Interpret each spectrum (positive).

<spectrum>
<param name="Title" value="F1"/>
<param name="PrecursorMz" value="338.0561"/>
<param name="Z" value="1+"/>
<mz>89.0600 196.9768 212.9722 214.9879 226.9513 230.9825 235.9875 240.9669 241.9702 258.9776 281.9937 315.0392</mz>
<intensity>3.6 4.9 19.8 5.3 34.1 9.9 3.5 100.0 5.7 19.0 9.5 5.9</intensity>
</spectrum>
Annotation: Likely inorganic or metal-containing ion. RT 3.4 min.

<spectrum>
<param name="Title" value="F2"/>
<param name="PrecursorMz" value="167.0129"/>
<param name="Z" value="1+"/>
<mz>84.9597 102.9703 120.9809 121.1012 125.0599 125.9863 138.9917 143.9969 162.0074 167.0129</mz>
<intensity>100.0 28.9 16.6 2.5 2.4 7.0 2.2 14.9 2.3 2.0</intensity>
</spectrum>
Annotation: Likely inorganic or metal-containing ion. RT 3.5 min.

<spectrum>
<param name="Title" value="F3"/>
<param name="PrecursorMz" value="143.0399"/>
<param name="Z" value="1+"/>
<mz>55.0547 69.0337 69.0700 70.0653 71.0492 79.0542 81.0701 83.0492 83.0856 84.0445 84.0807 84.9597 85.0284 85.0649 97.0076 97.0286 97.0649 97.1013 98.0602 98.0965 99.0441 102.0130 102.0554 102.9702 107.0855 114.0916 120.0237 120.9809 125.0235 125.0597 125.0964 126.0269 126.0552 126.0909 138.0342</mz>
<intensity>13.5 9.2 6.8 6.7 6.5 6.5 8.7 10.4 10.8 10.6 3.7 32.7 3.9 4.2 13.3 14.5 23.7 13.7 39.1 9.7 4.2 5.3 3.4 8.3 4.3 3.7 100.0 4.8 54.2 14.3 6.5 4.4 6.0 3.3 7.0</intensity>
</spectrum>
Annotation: By mass alone: 98.0602 C5H8NO+, 97.0649 C6H9O+, 84.0445 C4H6NO+. Formula: undetermined. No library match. RT 3.4 min.

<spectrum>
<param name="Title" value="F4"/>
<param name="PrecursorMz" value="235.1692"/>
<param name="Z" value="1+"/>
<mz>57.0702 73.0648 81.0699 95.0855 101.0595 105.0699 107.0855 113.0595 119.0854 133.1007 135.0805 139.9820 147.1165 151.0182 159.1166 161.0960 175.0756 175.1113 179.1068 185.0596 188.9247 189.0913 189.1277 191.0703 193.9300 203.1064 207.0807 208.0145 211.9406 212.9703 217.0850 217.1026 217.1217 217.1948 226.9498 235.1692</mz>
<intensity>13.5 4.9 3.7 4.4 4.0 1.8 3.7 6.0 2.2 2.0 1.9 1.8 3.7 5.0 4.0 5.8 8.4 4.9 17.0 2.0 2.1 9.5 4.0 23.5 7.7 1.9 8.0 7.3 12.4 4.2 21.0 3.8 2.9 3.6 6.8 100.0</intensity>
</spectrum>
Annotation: Precursor loses C2H6O to 189.1277, C4H8 to 179.1068. Tentative composition C15H23O2+. RT 3.3 min.

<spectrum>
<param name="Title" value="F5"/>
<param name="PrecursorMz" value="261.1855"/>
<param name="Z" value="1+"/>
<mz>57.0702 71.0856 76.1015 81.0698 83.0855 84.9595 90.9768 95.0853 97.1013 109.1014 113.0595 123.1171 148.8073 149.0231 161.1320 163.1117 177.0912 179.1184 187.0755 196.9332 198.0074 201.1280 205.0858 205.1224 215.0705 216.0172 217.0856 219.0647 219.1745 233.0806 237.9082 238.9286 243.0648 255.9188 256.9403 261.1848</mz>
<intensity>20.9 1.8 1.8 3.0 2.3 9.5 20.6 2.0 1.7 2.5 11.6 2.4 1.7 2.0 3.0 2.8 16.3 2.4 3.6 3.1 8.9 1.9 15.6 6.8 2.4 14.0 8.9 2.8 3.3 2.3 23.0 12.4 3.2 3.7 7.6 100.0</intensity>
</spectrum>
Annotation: Precursor loses C2H2O to 219.1745, C4H8 to 205.1224. By mass alone: 161.1320 C12H17+, 113.0595 C6H9O2+, 57.0702 C4H9+. Formula: undetermined. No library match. RT 3.3 min.

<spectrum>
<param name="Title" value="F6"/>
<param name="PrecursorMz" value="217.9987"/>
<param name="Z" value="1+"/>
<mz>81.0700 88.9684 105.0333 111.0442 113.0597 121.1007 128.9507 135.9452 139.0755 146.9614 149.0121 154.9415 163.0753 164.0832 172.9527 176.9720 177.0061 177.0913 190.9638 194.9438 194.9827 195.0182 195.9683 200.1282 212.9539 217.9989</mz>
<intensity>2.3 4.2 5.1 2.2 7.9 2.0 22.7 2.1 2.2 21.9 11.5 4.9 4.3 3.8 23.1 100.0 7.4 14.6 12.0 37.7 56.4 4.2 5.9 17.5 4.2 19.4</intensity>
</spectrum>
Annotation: Likely inorganic or metal-containing ion. RT 3.4 min.

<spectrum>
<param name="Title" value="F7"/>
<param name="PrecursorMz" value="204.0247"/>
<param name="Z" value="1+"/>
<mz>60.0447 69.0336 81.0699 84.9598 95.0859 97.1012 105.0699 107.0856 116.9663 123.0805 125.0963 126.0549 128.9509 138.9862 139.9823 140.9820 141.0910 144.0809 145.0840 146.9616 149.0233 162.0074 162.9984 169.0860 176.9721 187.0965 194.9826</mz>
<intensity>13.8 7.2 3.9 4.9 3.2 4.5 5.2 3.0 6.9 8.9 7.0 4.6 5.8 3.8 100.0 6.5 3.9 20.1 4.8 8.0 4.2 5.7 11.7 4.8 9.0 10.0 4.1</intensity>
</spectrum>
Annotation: Formula: undetermined. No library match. RT 3.4 min.

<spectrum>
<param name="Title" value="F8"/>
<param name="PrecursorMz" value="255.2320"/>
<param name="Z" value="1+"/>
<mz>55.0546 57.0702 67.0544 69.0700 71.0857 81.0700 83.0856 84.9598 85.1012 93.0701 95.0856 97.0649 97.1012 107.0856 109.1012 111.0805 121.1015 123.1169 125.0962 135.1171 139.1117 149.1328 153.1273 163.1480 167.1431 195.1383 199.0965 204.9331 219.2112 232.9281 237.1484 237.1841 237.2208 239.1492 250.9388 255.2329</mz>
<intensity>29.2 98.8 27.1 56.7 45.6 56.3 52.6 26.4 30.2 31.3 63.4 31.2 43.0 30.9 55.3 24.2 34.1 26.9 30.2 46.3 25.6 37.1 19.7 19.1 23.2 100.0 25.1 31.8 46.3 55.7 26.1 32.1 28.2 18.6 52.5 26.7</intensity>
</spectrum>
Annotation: Precursor loses H2O to 237.2208, 2 H2O to 219.2112. Ion formula C16H31O2+; adduct and structure open. Likely class: Fatty Acyls. RT 3.4 min.

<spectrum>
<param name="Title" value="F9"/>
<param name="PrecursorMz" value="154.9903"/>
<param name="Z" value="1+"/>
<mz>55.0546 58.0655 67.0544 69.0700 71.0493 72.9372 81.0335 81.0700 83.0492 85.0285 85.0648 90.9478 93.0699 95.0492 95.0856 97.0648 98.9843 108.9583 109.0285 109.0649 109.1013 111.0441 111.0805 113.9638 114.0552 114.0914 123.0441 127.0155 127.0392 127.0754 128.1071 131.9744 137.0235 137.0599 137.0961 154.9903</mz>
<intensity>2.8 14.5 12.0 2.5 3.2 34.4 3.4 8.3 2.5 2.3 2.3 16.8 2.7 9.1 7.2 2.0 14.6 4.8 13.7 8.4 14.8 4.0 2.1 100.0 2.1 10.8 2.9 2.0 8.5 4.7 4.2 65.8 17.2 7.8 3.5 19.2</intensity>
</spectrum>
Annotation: Probably not a sample metabolite as such: iron adduct ion, FeC4H7N2O+. RT 3.4 min.

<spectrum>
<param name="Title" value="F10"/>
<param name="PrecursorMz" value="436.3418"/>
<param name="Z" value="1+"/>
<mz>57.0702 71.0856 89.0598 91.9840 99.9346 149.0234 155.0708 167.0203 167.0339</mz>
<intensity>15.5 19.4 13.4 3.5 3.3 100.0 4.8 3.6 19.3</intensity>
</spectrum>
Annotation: Likely formula C26H42O4 ([M+NH4]+, ion C26H46NO4+). Likely class: Benzene and substituted derivatives. RT 3.3 min.
Ranked candidates for C26H42O4 [M+NH4]+: Dinonyl phthalate, CCCCCCCCCOC(=O)c1ccccc1C(=O)OCCCCCCCCC: 0.11 | Octyl decyl phthalate, CCCCCCCCCCOC(=O)c1ccccc1C(=O)OCCCCCCCC: 0.05 | 1-O-heptyl 2-O-undecyl benzene-1,2-dicarboxylate, CCCCCCCCCCCOC(=O)c1ccccc1C(=O)OCCCCCCC: 0.04 | bis(2-ethylheptyl) benzene-1,2-dicarboxylate, CCCCCC(CC)COC(=O)c1ccccc1C(=O)OCC(CC)CCCCC: 0.03 | not listed: 0.77

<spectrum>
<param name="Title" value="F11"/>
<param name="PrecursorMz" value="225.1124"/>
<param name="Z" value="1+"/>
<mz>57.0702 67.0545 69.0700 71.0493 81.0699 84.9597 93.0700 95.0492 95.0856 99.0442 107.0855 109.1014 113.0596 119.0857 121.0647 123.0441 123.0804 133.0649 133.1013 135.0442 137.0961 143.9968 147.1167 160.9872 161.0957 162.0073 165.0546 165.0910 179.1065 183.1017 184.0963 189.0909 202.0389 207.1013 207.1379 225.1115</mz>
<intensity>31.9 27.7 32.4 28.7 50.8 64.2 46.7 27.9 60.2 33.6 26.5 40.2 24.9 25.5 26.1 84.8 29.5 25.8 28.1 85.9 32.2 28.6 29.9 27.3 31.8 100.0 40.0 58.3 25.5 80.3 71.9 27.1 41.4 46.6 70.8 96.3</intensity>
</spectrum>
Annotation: Precursor loses H2O to 207.1013, C2H2O to 183.1017, C2H4O2 to 165.0910, C5H8O4 to 93.0700. Likely formula C12H16O4 ([M+H]+, ion C12H17O4+). RT 3.3 min.

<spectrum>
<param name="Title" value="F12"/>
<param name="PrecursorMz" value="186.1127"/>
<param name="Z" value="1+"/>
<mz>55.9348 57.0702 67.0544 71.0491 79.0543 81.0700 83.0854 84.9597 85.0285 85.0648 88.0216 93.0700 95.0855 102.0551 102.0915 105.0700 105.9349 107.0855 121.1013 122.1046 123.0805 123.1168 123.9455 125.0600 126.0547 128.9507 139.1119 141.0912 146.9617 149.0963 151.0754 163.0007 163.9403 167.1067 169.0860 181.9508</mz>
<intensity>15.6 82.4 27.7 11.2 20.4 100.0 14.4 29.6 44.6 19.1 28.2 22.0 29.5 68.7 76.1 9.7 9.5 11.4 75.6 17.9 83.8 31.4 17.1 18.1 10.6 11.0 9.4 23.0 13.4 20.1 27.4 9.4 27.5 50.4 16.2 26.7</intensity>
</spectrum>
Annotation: Precursor loses NH3 to 169.0860, H2O + NH3 to 151.0754, CH3NO to 141.0912, C5H7NO3 to 57.0702. Likely formula C9H15NO3 ([M+H]+, ion C9H16NO3+). RT 3.4 min.
Ranked candidates for C9H15NO3 [M+H]+: CC(=O)CC(=O)NC(=O)CC(C)C (in silico): 0.07 | 2-methyl-N-(3-oxobutanoyl)butanamide, CCC(C)C(=O)NC(=O)CC(C)=O: 0.06 | N-(3-oxobutanoyl)pentanamide, CCCCC(=O)NC(=O)CC(C)=O: 0.04 | not listed: 0.83

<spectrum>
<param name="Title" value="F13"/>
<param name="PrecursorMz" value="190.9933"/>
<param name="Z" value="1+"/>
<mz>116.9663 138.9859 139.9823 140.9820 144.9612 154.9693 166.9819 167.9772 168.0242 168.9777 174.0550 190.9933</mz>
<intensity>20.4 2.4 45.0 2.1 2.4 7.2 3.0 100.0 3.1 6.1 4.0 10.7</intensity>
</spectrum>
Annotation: Likely inorganic or metal-containing ion. RT 3.4 min.

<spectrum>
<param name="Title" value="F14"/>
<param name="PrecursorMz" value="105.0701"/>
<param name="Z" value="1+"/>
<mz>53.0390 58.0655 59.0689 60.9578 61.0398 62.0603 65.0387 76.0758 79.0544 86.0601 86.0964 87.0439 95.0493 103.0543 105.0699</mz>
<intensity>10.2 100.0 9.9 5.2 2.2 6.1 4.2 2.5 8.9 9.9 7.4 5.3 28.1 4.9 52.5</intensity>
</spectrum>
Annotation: Ion formula C8H9+; adduct and structure open. RT 3.4 min.

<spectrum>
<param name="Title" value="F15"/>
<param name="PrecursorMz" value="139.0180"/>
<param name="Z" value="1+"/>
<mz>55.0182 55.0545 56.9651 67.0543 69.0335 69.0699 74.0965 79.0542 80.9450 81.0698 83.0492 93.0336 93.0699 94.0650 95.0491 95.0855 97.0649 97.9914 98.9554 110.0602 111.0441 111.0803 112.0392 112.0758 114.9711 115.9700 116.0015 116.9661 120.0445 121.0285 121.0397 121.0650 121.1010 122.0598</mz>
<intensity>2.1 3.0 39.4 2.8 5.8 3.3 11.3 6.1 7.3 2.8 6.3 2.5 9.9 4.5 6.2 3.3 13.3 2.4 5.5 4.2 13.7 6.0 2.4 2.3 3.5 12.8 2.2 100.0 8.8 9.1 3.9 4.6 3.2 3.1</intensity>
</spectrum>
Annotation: Formula: undetermined. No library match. RT 3.3 min.

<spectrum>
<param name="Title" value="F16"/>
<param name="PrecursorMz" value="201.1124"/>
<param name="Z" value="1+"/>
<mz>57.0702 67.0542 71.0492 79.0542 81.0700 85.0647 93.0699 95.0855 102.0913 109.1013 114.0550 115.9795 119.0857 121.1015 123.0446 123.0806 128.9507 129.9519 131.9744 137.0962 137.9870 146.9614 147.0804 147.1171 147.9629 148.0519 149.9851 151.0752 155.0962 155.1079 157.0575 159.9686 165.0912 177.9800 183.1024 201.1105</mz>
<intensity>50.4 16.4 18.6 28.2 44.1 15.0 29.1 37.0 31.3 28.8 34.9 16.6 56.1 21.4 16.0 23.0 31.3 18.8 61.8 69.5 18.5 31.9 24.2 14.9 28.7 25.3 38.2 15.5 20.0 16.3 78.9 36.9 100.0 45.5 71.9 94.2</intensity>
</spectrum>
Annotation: Precursor loses H2O to 183.1024, 2 H2O to 165.0912, 3 H2O to 147.0804, CH2O2 + H2O to 137.0962. By mass alone: 137.0962 C9H13O+, 81.0700 C6H9+, 57.0702 C4H9+. Formula: undetermined. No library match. RT 3.4 min.

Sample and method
Acquired on: Q Exactive
Sample: method: C18 reverse phase, positive ESI, Q Exactive; run type: blank
Project: Chemical and Genetic Fungal Diversity
Tags: LCMS, ALTERNARIA
MassIVE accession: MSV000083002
